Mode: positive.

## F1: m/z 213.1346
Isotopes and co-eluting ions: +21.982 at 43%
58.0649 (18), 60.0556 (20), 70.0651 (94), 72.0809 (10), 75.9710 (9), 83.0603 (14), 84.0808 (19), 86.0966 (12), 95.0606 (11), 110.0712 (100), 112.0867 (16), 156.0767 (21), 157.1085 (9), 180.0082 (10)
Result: Ion C9H17N4O2+, likely [M+H]+ of C9H16N4O2; structure open. Likely class: Carboxylic acids and derivatives. Elutes at 13.9 min. Collision energy 50.
Assigned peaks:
- 58.0649 C3H8N+
- 70.0651 C4H8N+
- 72.0809 C4H10N+
- 83.0603 C4H7N2+
- 84.0808 C5H10N+
- 86.0966 C5H12N+
- 95.0606 C5H7N2+
- 110.0712 C5H8N3+
- 112.0867 C5H10N3+
- 156.0767 C6H10N3O2+ (loss of C3H7N)
- 157.1085 C6H13N4O+ (loss of C3H4O)

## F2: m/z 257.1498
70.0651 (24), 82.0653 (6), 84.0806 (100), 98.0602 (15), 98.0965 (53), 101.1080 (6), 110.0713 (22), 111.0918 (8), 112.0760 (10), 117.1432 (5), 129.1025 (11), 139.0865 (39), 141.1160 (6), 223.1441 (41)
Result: Ion formula C12H21N2O4+; adduct and structure open. Likely class: Carboxylic acids and derivatives. This scan alone may not settle the call. The spectrum may be mixed. Elutes at 14.0 min. Collision energy 50.
Ranked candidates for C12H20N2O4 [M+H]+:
- 0.08 CCC(C)C(NC(=O)CN1CCCC1=O)C(=O)O
- 0.05 CC(C)CC(NC(=O)C1CCCN1C=O)C(=O)O (in silico)
- 0.04 CCC(C)C(NC(=O)C1CCCN1C=O)C(=O)O (in silico)
- 0.03 CC(C)CC(NC(=O)CN1CCCC1=O)C(=O)O
- 0.80 none of these
Assigned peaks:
- 70.0651 C4H8N+
- 82.0653 C5H8N+
- 84.0806 C5H10N+
- 98.0602 C5H8NO+
- 98.0965 C6H12N+
- 101.1080 C5H13N2+
- 111.0918 C6H11N2+
- 112.0760 C6H10NO+
- 129.1025 C6H13N2O+
- 139.0865 C7H11N2O+

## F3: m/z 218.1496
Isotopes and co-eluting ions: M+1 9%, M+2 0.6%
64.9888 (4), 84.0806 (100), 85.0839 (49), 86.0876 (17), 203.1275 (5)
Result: Ion formula C9H20N3O3+; adduct and structure open. This scan alone may not settle the call. Elutes at 14.0 min. Collision energy 50.
Assigned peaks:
- 84.0806 C5H10N+

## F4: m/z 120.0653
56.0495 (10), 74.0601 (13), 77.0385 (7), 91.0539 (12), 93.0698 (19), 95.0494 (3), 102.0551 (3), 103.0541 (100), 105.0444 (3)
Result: Ion formula C4H10NO3+; adduct and structure open. The spectrum may be mixed. Elutes at 14.0 min. Collision energy 50.

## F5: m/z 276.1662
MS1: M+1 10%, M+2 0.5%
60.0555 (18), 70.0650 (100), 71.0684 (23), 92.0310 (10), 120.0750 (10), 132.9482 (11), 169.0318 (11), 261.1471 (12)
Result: Ion C10H22N5O4+, likely [M+H]+ of C10H21N5O4; structure open. Likely class: Carboxylic acids and derivatives. This scan alone may not settle the call. Elutes at 13.9 min. Collision energy 50.
Assigned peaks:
- 70.0650 C4H8N+

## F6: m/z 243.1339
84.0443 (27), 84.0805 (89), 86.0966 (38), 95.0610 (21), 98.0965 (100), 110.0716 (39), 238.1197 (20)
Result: Ion formula C11H19N2O4+; adduct and structure open. This scan alone may not settle the call. The spectrum may be mixed. Elutes at 14.0 min. Collision energy 50.
Assigned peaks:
- 84.0443 C4H6NO+
- 84.0805 C5H10N+
- 86.0966 C5H12N+
- 95.0610 C5H7N2+
- 98.0965 C6H12N+

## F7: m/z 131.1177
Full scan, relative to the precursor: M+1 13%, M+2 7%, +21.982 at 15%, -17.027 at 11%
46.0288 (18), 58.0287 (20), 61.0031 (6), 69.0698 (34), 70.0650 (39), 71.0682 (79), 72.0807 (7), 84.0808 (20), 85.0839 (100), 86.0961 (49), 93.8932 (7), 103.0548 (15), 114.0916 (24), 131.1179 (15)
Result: Ion formula C6H15N2O+; adduct and structure open. Likely class: Carboxylic acids and derivatives. Elutes at 14.0 min. Collision energy 50.
Assigned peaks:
- 46.0288 CH4NO+ (loss of C5H11N)
- 58.0287 C2H4NO+ (loss of C4H11N)
- 69.0698 C5H9+ (loss of CH6N2O)
- 70.0650 C4H8N+ (loss of C2H7NO)
- 72.0807 C4H10N+ (loss of C2H5NO)
- 84.0808 C5H10N+ (loss of CH5NO)
- 86.0961 C5H12N+ (loss of CH3NO)
- 114.0916 C6H12NO+ (loss of NH3)
- 131.1179 precursor

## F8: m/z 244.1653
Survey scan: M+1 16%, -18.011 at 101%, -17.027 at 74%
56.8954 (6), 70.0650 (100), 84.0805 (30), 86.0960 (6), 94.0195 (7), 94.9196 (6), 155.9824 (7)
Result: Ion C11H22N3O3+, likely [M+H]+ of C11H21N3O3; structure open. Likely class: Carboxylic acids and derivatives. This scan alone may not settle the call. Elutes at 14.0 min. Collision energy 50.
Assigned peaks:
- 70.0650 C4H8N+
- 84.0805 C5H10N+
- 86.0960 C5H12N+

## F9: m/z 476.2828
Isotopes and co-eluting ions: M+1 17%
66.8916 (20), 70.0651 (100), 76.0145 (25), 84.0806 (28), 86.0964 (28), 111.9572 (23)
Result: Low-mass fragments fit 86.0964 C5H12N+, 84.0806 C5H10N+, 70.0651 C4H8N+. Elutes at 14.0 min. Collision energy 50.

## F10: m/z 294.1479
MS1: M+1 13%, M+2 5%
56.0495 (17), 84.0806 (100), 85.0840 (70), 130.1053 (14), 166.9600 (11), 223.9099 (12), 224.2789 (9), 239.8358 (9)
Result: Ion C11H24N3O4S+, likely [M+H]+ of C11H23N3O4S; structure open. Likely class: Carboxylic acids and derivatives. This scan alone may not settle the call. Elutes at 14.0 min. Collision energy 50.
Ranked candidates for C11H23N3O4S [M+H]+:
- 0.22 2-(2,6-diaminohexanoylamino)-4-methylsulfinylbutanoic acid, CS(=O)CCC(NC(=O)C(N)CCCCN)C(=O)O
- 0.05 CS(=O)CCC(N)C(=O)NC(CCCCN)C(=O)O (in silico)
- 0.73 none of these
Assigned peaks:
- 56.0495 C3H6N+
- 84.0806 C5H10N+

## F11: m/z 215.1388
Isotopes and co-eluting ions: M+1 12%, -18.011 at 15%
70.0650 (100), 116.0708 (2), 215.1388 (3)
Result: [M+H]+ of C10H18N2O3; probably H-Pro-Val-OH, CC(C)C(NC(=O)C1CCCN1)C(=O)O or a near isomer. Likely class: Carboxylic acids and derivatives. Elutes at 14.0 min. Collision energy 50.
Ranked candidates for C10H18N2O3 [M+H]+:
- 0.78 H-Pro-Val-OH, CC(C)C(NC(=O)C1CCCN1)C(=O)O
- 0.22 none of these
Assigned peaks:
- 70.0650 C4H8N+
- 215.1388 precursor

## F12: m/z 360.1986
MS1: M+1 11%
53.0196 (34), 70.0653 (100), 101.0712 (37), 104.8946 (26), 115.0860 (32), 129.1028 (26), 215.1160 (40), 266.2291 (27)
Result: Ion C13H26N7O5+, likely [M+H]+ of C13H25N7O5; structure open. Likely class: Polypeptides. This scan alone may not settle the call. Elutes at 14.0 min. Collision energy 50.
Assigned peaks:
- 70.0653 C4H8N+
- 101.0712 C4H9N2O+
- 115.0860 C5H11N2O+
- 129.1028 C6H13N2O+

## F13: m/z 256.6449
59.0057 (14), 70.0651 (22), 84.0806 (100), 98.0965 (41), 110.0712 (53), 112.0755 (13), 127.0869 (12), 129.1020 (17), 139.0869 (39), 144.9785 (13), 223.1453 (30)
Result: Unknown. Elutes at 14.0 min. Collision energy 50.

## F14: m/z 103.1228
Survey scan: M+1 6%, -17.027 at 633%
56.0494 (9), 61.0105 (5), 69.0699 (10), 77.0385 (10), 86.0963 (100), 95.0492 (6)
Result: Likely Cadaverine, NCCCCCN (C5H14N2, [M+H]+). Likely class: Organonitrogen compounds. Elutes at 13.9 min. Collision energy 50.
Ranked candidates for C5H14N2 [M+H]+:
- 0.86 Cadaverine, NCCCCCN
- 0.14 none of these
Assigned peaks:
- 56.0494 C3H6N+ (loss of C2H9N)
- 86.0963 C5H12N+ (loss of NH3)

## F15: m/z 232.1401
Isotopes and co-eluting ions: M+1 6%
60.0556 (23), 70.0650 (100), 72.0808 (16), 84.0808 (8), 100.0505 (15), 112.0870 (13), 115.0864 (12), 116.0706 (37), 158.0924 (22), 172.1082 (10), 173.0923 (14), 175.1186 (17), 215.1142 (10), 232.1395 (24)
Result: Tentatively Gly-Arg, N=C(N)NCCCC(NC(=O)CN)C(=O)O or a related isomer (C8H17N5O3, [M+H]+). Likely class: Carboxylic acids and derivatives. Elutes at 14.0 min. Collision energy 50.
Ranked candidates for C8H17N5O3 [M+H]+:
- 0.65 Gly-Arg, N=C(N)NCCCC(NC(=O)CN)C(=O)O
- 0.03 Arginylglycine, N=C(N)NCCCC(N)C(=O)NCC(=O)O
- 0.32 none of these
Assigned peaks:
- 70.0650 C4H8N+
- 72.0808 C4H10N+
- 84.0808 C5H10N+
- 100.0505 C3H6N3O+
- 112.0870 C5H10N3+
- 115.0864 C5H11N2O+
- 116.0706 C5H10NO2+
- 158.0924 C6H12N3O2+ (loss of C2H6N2O)
- 172.1082 C7H14N3O2+ (loss of CH4N2O)
- 173.0923 C7H13N2O3+ (loss of CH5N3)
- 175.1186 C6H15N4O2+ (loss of C2H3NO)
- 215.1142 C8H15N4O3+ (loss of NH3)
- 232.1395 precursor

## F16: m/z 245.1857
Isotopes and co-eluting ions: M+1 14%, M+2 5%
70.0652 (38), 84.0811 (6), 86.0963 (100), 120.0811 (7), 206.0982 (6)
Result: Tentatively H-Leu-Ile-OH, CCC(C)C(NC(=O)C(N)CC(C)C)C(=O)O or a related isomer (C12H24N2O3, [M+H]+). Likely class: Carboxylic acids and derivatives. Elutes at 14.0 min. Collision energy 50.
Assigned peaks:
- 70.0652 C4H8N+
- 84.0811 C5H10N+
- 86.0963 C5H12N+
- 120.0811 C8H10N+

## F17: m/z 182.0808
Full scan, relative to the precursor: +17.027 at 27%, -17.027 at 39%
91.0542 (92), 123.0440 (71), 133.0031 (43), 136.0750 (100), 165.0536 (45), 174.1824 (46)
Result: Likely Tyrosine, NC(Cc1ccc(O)cc1)C(=O)O (C9H11NO3, [M+H]+). Likely class: Carboxylic acids and derivatives. Elutes at 14.0 min. Collision energy 50.
Ranked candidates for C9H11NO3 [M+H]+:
- 0.86 Tyrosine, NC(Cc1ccc(O)cc1)C(=O)O
- 0.14 none of these
Assigned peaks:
- 91.0542 C7H7+ benzyl/tropylium
- 123.0440 C7H7O2+ (loss of C2H5NO)
- 136.0750 C8H10NO+ tyrosine immonium
- 165.0536 C9H9O3+ (loss of NH3)

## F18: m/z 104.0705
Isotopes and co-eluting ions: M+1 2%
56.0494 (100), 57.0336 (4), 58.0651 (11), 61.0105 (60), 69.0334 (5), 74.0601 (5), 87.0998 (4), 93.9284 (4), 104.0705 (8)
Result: Ion C4H10NO2+, likely [M+H]+ of C4H9NO2; structure open. Elutes at 13.9 min. Collision energy 50.
Ranked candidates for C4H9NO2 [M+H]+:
- 0.11 (3-aminooxetan-3-yl)methanol, NC1(CO)COC1
- 0.89 none of these
Assigned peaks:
- 56.0494 C3H6N+ (loss of CH4O2)
- 57.0336 C3H5O+ (loss of CH5NO)
- 58.0651 C3H8N+ (loss of CH2O2)
- 69.0334 C4H5O+ (loss of H2O + NH3)
- 74.0601 C3H8NO+ (loss of CH2O)
- 104.0705 precursor

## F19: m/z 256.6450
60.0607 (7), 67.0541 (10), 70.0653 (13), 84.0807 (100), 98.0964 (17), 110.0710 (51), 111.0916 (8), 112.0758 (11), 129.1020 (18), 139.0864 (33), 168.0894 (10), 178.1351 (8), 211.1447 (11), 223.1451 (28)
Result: No confident match or formula. Elutes at 13.9 min. Collision energy 50.

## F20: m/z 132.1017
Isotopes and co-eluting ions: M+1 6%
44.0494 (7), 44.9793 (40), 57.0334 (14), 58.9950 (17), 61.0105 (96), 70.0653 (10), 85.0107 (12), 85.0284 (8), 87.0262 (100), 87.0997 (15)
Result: Ion formula C6H14NO2+; adduct and structure open. May be an in-source fragment. Some main peaks are unassigned, so the spectrum may be mixed. Elutes at 14.0 min. Collision energy 50.

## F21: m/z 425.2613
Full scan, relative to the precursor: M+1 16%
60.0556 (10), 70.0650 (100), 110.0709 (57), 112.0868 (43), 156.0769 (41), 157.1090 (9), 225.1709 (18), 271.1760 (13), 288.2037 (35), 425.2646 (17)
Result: Tentatively CCC(C)C(NC(=O)C(N)CCCN=C(N)N)C(=O)NC(Cc1cnc[nH]1)C(=O)O or a related isomer (C18H32N8O4, [M+H]+). Likely class: Polypeptides. Elutes at 14.0 min. Collision energy 50.
Assigned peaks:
- 70.0650 C4H8N+
- 110.0709 C5H8N3+
- 112.0868 C5H10N3+
- 156.0769 C6H10N3O2+
- 157.1090 C6H13N4O+
- 225.1709 C11H21N4O+
- 271.1760 C12H23N4O3+
- 425.2646 precursor

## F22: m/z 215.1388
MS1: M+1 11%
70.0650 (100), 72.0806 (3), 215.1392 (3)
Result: [M+H]+ of C10H18N2O3; probably H-Pro-Val-OH, CC(C)C(NC(=O)C1CCCN1)C(=O)O or a near isomer. Likely class: Carboxylic acids and derivatives. Elutes at 14.0 min. Collision energy 50.
Ranked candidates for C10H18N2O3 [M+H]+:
- 0.78 H-Pro-Val-OH, CC(C)C(NC(=O)C1CCCN1)C(=O)O
- 0.22 none of these
Assigned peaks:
- 70.0650 C4H8N+
- 215.1392 precursor

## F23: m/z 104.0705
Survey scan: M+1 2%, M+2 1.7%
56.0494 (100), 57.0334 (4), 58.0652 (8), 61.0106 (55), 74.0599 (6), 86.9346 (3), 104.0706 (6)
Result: Ion C4H10NO2+, likely [M+H]+ of C4H9NO2; structure open. Elutes at 14.0 min. Collision energy 50.
Ranked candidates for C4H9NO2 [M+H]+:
- 0.11 (3-aminooxetan-3-yl)methanol, NC1(CO)COC1
- 0.89 none of these
Assigned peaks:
- 56.0494 C3H6N+ (loss of CH4O2)
- 57.0334 C3H5O+ (loss of CH5NO)
- 58.0652 C3H8N+ (loss of CH2O2)
- 74.0599 C3H8NO+ (loss of CH2O)
- 104.0706 precursor

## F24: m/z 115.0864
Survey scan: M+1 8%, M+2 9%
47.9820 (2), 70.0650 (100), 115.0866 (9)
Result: Ion C5H11N2O+, likely [M+H]+ of C5H10N2O; structure open. Likely class: Carboxylic acids and derivatives. Elutes at 13.9 min. Collision energy 50.
Ranked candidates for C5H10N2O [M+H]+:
- 0.32 prolinamide, NC(=O)C1CCCN1
- 0.03 3-aminopiperidin-2-one, NC1CCCNC1=O
- 0.65 none of these
Assigned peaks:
- 70.0650 C4H8N+ (loss of CH3NO)
- 115.0866 precursor

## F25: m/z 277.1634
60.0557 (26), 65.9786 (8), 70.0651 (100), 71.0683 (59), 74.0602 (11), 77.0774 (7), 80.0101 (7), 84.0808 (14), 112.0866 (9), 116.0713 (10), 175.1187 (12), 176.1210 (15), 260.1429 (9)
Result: Low-mass fragments fit 112.0866 C5H10N3+, 84.0808 C5H10N+, 74.0602 C3H8NO+, 70.0651 C4H8N+. The spectrum may be mixed. Elutes at 14.0 min. Collision energy 50.

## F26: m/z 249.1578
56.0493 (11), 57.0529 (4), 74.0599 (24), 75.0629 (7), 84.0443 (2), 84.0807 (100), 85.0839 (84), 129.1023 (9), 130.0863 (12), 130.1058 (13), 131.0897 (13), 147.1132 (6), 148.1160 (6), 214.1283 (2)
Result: Low-mass fragments fit 130.0863 C6H12NO2+, 129.1023 C6H13N2O+, 84.0807 C5H10N+, 74.0599 C3H8NO+, 56.0493 C3H6N+. The spectrum may be mixed. Elutes at 14.0 min. Collision energy 50.

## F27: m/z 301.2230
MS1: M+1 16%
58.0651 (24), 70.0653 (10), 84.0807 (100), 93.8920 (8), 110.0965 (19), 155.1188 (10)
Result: Ion C14H29N4O3+, likely [M+H]+ of C14H28N4O3; structure open. Likely class: Carboxylic acids and derivatives. Elutes at 13.9 min. Collision energy 50.
Assigned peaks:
- 58.0651 C3H8N+
- 70.0653 C4H8N+
- 84.0807 C5H10N+
- 110.0965 C7H12N+

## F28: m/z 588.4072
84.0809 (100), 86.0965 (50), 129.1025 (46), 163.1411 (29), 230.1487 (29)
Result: Best ion formula, uncertain: C27H54N7O7+. Elutes at 13.9 min. Collision energy 50.
Assigned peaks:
- 84.0809 C5H10N+
- 86.0965 C5H12N+
- 129.1025 C6H13N2O+

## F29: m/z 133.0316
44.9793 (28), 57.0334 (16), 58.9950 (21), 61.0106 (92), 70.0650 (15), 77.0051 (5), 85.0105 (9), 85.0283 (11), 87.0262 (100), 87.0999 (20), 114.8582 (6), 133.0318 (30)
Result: Losses from the precursor: CH2O2 to 87.0262. Low-mass fragments fit 85.0283 C4H5O2+, 57.0334 C3H5O+. The spectrum may be mixed. Elutes at 14.0 min. Collision energy 50.

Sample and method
Species: Escherichia coli
Instrument: Thermo Orbitrap Exploris 240
This injection: strain: clinical isolate; time: 2 h; treatment: untreated growth control; material: culture supernatant; sample source: E coli bacteria medium supernatant; timepoint: 2h
Data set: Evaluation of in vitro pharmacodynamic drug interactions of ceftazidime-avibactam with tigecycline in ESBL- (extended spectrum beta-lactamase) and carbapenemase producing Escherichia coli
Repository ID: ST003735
